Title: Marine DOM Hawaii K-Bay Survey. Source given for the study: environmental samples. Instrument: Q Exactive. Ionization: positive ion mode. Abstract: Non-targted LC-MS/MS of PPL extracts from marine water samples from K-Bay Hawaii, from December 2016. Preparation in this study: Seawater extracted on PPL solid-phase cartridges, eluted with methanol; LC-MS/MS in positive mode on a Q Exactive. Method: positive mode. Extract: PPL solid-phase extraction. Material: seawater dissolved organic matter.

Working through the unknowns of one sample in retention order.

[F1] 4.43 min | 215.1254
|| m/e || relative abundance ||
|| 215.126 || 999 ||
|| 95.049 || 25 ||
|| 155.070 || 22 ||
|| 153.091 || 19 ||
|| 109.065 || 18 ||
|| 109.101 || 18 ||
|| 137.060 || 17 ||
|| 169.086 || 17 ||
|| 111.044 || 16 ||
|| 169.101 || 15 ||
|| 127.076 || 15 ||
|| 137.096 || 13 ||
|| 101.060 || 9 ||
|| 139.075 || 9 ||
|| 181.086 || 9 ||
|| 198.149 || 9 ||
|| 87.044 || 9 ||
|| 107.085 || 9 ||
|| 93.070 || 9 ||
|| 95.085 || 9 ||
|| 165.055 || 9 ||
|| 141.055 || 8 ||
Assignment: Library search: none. Formula: undetermined.

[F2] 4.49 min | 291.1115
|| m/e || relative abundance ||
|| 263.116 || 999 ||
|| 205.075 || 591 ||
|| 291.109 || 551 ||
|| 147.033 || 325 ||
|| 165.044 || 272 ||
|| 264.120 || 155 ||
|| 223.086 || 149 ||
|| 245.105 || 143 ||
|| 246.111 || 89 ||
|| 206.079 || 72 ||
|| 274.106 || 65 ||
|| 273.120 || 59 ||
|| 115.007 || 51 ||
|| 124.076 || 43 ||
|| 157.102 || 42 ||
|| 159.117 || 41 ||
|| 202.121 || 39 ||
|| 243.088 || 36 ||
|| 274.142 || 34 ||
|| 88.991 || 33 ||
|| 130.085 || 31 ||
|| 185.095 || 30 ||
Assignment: Probably not a sample metabolite as such: calcium adduct ion, CaC11H23O6+.

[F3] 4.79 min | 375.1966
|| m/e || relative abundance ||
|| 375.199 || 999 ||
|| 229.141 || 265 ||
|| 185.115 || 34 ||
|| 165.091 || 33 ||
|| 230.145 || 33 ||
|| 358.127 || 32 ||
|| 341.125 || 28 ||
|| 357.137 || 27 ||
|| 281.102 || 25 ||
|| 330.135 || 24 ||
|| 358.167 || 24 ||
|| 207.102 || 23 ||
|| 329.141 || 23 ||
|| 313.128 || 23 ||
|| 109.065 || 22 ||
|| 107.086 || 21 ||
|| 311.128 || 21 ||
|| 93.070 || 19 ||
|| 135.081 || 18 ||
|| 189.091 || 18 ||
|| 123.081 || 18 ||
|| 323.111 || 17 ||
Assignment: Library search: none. Formula: undetermined. Low-mass fragments fit 107.086 C8H11+, 93.070 C7H9+.

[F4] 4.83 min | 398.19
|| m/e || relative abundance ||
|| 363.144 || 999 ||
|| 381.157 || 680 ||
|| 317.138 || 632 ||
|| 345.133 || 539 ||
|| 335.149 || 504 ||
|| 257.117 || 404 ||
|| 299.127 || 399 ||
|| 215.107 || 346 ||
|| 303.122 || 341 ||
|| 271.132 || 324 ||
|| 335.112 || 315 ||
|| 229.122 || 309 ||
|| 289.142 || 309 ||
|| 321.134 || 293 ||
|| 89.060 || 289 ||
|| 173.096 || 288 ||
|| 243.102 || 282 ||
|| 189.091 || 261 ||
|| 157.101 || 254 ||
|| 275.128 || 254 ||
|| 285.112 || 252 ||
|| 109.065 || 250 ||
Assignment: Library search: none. Formula: undetermined. Low-mass fragments fit 157.101 C12H13+, 89.060 C4H9O2+.

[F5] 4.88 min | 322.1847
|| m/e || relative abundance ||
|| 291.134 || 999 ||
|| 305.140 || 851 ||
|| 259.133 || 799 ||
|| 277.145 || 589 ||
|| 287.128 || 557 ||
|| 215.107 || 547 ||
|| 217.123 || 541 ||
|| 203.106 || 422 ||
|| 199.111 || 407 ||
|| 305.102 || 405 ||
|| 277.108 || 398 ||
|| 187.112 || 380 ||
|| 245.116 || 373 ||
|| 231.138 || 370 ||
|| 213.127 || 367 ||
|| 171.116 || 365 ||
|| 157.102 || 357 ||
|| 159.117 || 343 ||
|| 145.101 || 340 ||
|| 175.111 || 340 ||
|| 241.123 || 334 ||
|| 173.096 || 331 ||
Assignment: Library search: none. Formula: undetermined. Low-mass fragments fit 159.117 C12H15+, 157.102 C12H13+, 145.101 C11H13+.

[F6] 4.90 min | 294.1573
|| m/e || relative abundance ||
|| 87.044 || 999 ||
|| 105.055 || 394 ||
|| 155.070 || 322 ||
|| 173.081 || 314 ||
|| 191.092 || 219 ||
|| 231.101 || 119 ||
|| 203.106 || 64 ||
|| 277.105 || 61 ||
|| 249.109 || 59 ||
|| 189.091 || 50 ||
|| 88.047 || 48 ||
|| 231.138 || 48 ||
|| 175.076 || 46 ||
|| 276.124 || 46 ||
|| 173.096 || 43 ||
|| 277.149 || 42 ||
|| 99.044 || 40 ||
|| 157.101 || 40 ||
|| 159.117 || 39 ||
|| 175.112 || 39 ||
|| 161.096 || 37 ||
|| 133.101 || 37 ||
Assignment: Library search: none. Formula: undetermined. Low-mass fragments fit 105.055 C4H9O3+, 87.044 C4H7O2+.

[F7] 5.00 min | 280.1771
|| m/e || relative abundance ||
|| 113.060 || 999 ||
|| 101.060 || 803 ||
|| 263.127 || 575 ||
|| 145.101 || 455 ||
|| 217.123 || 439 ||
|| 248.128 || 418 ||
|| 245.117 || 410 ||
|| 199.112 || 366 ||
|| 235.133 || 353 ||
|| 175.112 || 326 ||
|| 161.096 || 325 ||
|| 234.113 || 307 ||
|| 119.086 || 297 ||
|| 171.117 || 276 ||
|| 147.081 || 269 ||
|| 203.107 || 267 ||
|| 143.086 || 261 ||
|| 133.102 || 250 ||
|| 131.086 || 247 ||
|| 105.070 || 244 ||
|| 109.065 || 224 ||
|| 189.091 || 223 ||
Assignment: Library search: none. Formula: undetermined. Low-mass fragments fit 171.117 C13H15+, 145.101 C11H13+, 143.086 C11H11+, 133.102 C10H13+, 131.086 C10H11+, 119.086 C9H11+, 105.070 C8H9+.

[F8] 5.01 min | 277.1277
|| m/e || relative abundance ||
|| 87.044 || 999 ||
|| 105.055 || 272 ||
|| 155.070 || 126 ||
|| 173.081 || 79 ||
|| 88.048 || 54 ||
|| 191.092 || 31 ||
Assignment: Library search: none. Formula: undetermined. Low-mass fragments fit 105.055 C4H9O3+, 87.044 C4H7O2+.

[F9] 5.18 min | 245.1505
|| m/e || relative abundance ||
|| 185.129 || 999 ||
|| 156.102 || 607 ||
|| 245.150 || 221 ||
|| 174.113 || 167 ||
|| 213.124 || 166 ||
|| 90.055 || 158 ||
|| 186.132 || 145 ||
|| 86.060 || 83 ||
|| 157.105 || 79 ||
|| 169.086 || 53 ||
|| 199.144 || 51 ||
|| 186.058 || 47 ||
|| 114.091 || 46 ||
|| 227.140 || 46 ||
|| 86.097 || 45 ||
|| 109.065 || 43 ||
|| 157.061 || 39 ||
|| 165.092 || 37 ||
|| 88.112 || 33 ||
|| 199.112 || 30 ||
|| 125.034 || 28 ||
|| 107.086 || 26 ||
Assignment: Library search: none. Formula: undetermined. Low-mass fragments fit 90.055 C3H8NO2+, 86.060 C4H8NO+.

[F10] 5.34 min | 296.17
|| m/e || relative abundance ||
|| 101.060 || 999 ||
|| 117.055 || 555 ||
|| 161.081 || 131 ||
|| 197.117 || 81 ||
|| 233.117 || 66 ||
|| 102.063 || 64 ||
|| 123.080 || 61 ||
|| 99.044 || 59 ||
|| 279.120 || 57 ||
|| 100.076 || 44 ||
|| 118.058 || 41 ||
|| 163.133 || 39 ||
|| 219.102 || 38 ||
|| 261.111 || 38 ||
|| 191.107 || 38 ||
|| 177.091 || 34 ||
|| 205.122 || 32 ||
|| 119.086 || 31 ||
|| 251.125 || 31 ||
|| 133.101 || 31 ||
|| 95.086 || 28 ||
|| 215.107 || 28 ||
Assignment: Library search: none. Formula: undetermined. Low-mass fragments fit 117.055 C5H9O3+.

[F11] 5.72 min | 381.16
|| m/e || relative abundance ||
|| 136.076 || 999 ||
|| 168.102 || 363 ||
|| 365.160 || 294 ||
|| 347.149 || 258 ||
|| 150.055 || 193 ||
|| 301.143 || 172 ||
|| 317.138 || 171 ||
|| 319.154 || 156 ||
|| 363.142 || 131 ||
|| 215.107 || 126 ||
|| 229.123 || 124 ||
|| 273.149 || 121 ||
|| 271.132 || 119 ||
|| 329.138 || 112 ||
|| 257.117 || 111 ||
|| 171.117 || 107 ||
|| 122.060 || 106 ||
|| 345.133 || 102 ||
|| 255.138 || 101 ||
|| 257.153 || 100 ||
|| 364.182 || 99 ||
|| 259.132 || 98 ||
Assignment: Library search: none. Formula: undetermined. Low-mass fragments fit 171.117 C13H15+.

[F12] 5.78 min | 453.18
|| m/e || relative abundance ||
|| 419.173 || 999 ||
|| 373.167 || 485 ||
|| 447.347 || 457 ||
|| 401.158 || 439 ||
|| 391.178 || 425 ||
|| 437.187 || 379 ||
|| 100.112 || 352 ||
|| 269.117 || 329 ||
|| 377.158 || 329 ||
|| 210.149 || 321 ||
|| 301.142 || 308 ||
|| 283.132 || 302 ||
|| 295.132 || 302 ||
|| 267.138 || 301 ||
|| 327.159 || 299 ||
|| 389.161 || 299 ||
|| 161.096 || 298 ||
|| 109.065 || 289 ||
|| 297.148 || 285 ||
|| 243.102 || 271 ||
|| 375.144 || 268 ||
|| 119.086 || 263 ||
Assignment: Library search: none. Formula: undetermined. Low-mass fragments fit 119.086 C9H11+, 100.112 C6H14N+.

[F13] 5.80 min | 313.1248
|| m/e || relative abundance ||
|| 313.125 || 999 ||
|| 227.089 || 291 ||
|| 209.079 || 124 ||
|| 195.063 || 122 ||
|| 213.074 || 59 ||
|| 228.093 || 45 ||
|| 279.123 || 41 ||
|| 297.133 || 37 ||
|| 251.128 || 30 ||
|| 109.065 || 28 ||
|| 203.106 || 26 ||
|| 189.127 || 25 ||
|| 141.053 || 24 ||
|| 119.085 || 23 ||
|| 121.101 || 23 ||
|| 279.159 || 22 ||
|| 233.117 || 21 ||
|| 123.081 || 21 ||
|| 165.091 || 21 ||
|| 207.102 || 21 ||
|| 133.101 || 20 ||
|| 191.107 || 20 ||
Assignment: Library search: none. Formula: undetermined. Low-mass fragments fit 133.101 C10H13+, 121.101 C9H13+, 119.085 C9H11+.

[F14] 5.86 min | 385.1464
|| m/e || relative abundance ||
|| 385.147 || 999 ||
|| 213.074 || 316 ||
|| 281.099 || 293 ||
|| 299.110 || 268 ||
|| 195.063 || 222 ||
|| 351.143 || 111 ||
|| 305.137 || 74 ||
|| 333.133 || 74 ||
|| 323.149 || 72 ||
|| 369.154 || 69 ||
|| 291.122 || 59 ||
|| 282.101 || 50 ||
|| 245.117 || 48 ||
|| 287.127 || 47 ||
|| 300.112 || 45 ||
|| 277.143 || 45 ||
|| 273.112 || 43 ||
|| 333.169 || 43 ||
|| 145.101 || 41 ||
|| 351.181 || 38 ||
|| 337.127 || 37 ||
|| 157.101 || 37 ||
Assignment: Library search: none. Formula: undetermined. Low-mass fragments fit 157.101 C12H13+, 145.101 C11H13+.

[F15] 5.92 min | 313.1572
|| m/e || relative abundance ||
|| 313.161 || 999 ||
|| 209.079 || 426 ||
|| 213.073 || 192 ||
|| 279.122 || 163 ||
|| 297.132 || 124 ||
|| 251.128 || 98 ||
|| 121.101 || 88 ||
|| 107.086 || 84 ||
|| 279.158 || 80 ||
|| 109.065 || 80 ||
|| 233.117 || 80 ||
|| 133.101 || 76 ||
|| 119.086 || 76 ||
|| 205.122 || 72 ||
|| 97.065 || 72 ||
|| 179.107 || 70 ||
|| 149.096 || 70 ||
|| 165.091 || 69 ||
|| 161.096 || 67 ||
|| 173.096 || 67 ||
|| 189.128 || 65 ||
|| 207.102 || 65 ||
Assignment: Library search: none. Formula: undetermined. Low-mass fragments fit 133.101 C10H13+, 121.101 C9H13+, 119.086 C9H11+, 107.086 C8H11+.
